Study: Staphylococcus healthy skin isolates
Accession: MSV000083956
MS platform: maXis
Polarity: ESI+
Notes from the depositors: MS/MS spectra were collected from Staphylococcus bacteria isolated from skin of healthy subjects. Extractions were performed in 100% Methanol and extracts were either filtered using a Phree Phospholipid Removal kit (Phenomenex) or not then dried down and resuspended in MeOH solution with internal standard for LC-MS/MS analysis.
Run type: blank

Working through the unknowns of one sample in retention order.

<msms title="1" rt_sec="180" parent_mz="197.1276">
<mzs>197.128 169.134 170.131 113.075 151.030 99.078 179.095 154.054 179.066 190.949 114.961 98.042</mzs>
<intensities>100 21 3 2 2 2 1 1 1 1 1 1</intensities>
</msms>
Ion formula probably C10H17N2O2+.
Peak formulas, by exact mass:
169.134 C9H17N2O+
197.128 C10H17N2O2+ (precursor)

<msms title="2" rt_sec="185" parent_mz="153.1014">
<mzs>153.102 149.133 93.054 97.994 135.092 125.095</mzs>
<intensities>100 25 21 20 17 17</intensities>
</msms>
Ion formula probably C8H13N2O+.

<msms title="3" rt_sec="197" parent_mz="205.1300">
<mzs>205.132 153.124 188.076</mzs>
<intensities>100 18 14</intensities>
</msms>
Ion formula C10H18N2NaO+; adduct and structure open. Another ion of the same compound would help confirm this.
